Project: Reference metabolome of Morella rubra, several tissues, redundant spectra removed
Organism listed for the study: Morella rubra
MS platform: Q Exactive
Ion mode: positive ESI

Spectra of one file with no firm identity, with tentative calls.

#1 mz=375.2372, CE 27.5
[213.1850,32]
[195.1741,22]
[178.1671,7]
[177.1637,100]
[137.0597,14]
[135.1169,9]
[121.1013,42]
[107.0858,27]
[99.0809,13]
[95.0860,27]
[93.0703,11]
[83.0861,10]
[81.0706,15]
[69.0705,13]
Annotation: Tentatively Tsangane L 3-glucoside, CC1=C(CCC(C)O)C(C)(C)CC(OC2OC(CO)C(O)C(O)C2O)C1 or a related isomer (C19H34O7, [M+H]+). Confidence 0.63.
Structure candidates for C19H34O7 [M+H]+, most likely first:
0.33 Tsangane L 3-glucoside, CC1=C(CCC(C)O)C(C)(C)CC(OC2OC(CO)C(O)C(O)C2O)C1
0.12 CC1=C(CCC(C)OC2OC(CO)C(O)C(O)C2O)C(C)(C)CC(O)C1
0.55 not listed
Fragment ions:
69.0705 = C5H9+
81.0706 = C6H9+
83.0861 = C6H11+
93.0703 = C7H9+
95.0860 = C7H11+
99.0809 = C6H11O+
107.0858 = C8H11+
121.1013 = C9H13+
135.1169 = C10H15+
137.0597 = C8H9O2+
177.1637 = C13H21+
195.1741 = C13H23O+
213.1850 = C13H25O2+

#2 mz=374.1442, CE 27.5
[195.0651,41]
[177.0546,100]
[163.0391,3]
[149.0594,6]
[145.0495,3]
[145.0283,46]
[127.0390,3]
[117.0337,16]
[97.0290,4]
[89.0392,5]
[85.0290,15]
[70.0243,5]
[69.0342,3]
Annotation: Tentatively COc1cc(C=CC(=O)O)ccc1OC1OC(CO)C(O)C(O)C1O or a related isomer (C16H20O9, [M+NH4]+). Confidence 0.61.
Structure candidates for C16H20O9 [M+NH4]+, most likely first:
0.61 COc1cc(C=CC(=O)O)ccc1OC1OC(CO)C(O)C(O)C1O
0.12 Feruloyl Hexoside, COc1cc(C=CC(=O)OC2OC(CO)C(O)C(O)C2O)ccc1O
0.27 not listed
Fragment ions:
85.0290 = C4H5O2+
89.0392 = C7H5+
97.0290 = C5H5O2+
117.0337 = C8H5O+
145.0283 = C9H5O2+
149.0594 = C9H9O2+
177.0546 = C10H9O3+
195.0651 = C10H11O4+

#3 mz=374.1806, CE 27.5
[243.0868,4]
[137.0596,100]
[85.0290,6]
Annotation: Tentatively Zingerone I(2)-glucopyranoside, COc1cc(CCC(C)=O)ccc1OC1OC(CO)C(O)C(O)C1O or a related isomer (C17H24O8, [M+NH4]+). Confidence 0.68.
Structure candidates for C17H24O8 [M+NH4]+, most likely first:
0.68 Zingerone I(2)-glucopyranoside, COc1cc(CCC(C)=O)ccc1OC1OC(CO)C(O)C(O)C1O
0.32 not listed
Fragment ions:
85.0290 = C4H5O2+
137.0596 = C8H9O2+
243.0868 = C11H15O6+

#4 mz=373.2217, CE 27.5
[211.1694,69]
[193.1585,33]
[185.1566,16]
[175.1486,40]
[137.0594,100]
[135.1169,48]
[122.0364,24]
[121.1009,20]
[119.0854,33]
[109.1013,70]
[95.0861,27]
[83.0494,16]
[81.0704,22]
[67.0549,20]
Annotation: C19H33O7+; most likely C19H32O7 as [M+H]+. No structure assigned. Confidence 0.77.
Structure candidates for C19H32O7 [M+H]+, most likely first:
0.12 CC1=CC(=O)CC(C)(C)C1CCC(C)OC1OC(CO)C(O)C(O)C1O
0.04 CC(=O)C=CC1C(C)CC(OC2OC(CO)C(O)C(O)C2O)CC1(C)C
0.03 Megastigm-5-en-4-one 9-glucoside, CC1=C(CCC(C)OC2OC(CO)C(O)C(O)C2O)C(C)(C)CCC1=O
0.81 not listed
Fragment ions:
67.0549 = C5H7+
81.0704 = C6H9+
83.0494 = C5H7O+
95.0861 = C7H11+
109.1013 = C8H13+
119.0854 = C9H11+
121.1009 = C9H13+
122.0364 = C7H6O2+•
135.1169 = C10H15+
137.0594 = C8H9O2+
175.1486 = C13H19+
193.1585 = C13H21O+
211.1694 = C13H23O2+

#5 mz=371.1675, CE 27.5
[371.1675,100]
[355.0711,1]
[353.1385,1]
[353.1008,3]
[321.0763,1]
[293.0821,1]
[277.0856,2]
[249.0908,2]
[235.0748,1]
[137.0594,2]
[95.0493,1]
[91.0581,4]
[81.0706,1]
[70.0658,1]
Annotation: Small ions: 95.0493 C6H7O+.

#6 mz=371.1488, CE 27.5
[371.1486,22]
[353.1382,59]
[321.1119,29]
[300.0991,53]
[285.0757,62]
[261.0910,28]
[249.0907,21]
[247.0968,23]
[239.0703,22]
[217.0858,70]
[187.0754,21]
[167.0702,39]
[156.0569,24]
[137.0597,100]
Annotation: Tentatively Medioresil, COc1cc(C2OCC3C(c4cc(OC)c(O)c(OC)c4)OCC23)ccc1O (C21H24O7, [M+H-H2O]+). Confidence 0.53.
Structure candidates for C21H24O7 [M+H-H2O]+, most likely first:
0.53 Medioresil, COc1cc(C2OCC3C(c4cc(OC)c(O)c(OC)c4)OCC23)ccc1O
0.47 not listed
Fragment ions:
137.0597 = C8H9O2+
156.0569 = C11H8O+•
167.0702 = C9H11O3+
187.0754 = C12H11O2+
217.0858 = C13H13O3+
239.0703 = C15H11O3+
247.0968 = C14H15O4+
249.0907 = C17H13O2+
261.0910 = C18H13O2+
285.0757 = C16H13O5+
300.0991 = C17H16O5+•
321.1119 = C20H17O4+
353.1382 = C21H21O5+
371.1486 = C21H23O6+ precursor

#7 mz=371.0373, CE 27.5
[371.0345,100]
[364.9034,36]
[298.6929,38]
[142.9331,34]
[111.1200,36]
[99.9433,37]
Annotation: Reads as inorganic or metal-containing ion. Confidence 0.65.

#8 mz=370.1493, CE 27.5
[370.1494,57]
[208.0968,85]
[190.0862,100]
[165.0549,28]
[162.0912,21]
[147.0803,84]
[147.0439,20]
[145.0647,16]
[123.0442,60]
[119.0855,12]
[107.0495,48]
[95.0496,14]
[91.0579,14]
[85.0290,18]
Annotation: Ion formula probably C17H24NO8+. Confidence 0.89.
Fragment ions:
85.0290 = C4H5O2+
95.0496 = C6H7O+
107.0495 = C7H7O+
119.0855 = C9H11+
123.0442 = C7H7O2+
145.0647 = C10H9O+
147.0439 = C9H7O2+
147.0803 = C10H11O+
162.0912 = C10H12NO+
165.0549 = C9H9O3+
190.0862 = C11H12NO2+
208.0968 = C11H14NO3+
370.1494 = C17H24NO8+ precursor

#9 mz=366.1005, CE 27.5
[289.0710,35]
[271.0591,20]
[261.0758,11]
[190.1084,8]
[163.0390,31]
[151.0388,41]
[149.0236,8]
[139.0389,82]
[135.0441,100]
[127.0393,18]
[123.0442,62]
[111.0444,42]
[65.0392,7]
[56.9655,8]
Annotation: Ion formula probably C17H20NO6S+. Likely class: Flavonoids. Confidence 0.80.
Fragment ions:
65.0392 = C5H5+
111.0444 = C6H7O2+
123.0442 = C7H7O2+
127.0393 = C6H7O3+
135.0441 = C8H7O2+
139.0389 = C7H7O3+
149.0236 = C8H5O3+
151.0388 = C8H7O3+
163.0390 = C9H7O3+
261.0758 = C14H13O5+
289.0710 = C15H13O6+

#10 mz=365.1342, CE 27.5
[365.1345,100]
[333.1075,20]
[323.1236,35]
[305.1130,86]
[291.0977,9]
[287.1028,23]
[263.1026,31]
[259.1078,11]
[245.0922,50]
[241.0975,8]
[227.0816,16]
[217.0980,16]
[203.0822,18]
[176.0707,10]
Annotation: C17H21N2O7+; most likely C17H20N2O7 as [M+H]+. No structure assigned. Confidence 0.87.
Fragment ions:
176.0707 = C10H10NO2+
203.0822 = C11H11N2O2+
217.0980 = C12H13N2O2+
227.0816 = C13H11N2O2+
241.0975 = C14H13N2O2+
245.0922 = C13H13N2O3+
259.1078 = C14H15N2O3+
263.1026 = C13H15N2O4+
287.1028 = C15H15N2O4+
291.0977 = C14H15N2O5+
305.1130 = C15H17N2O5+
323.1236 = C15H19N2O6+
333.1075 = C16H17N2O6+
365.1345 = C17H21N2O7+ precursor

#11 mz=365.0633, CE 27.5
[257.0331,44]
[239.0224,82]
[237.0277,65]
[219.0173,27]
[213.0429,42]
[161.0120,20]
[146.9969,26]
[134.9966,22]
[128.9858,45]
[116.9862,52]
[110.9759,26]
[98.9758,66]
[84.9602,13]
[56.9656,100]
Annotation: Reads as calcium adduct ion (CaC11H19NO10+). Confidence 0.67.

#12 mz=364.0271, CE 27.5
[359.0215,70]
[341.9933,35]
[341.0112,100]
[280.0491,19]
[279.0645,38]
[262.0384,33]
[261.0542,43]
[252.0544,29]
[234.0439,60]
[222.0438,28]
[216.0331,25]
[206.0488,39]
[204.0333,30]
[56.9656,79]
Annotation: Unknown.

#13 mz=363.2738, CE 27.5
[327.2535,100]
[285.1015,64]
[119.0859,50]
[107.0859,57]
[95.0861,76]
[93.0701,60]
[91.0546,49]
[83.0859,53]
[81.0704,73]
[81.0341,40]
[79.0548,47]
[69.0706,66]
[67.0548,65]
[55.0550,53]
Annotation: Likely the lipid MG 16:0;O2 (C19H38O6, [M+H]+). Confidence 0.76.
Fragment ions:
55.0550 = C4H7+
67.0548 = C5H7+
69.0706 = C5H9+
79.0548 = C6H7+
81.0341 = C5H5O+
81.0704 = C6H9+
83.0859 = C6H11+
91.0546 = C7H7+
93.0701 = C7H9+
95.0861 = C7H11+
107.0859 = C8H11+
119.0859 = C9H11+
327.2535 = C19H35O4+

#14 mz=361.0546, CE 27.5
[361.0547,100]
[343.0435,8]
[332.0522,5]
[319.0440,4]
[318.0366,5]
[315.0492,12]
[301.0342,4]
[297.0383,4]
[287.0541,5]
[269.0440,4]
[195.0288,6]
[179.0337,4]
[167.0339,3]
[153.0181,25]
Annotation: Reads as calcium adduct ion (CaC11H17N2O9+). Confidence 0.58.

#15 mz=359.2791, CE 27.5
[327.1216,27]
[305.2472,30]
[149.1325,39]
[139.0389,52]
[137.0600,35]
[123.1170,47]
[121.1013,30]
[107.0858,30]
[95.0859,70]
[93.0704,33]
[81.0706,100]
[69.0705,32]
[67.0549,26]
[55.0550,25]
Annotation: Losses from the precursor: 3 H2O to 305.2472. Small ions: 149.1325 C11H17+, 139.0389 C7H7O3+, 137.0600 C8H9O2+, 123.1170 C9H15+, 121.1013 C9H13+, 107.0858 C8H11+, 95.0859 C7H11+, 93.0704 C7H9+.
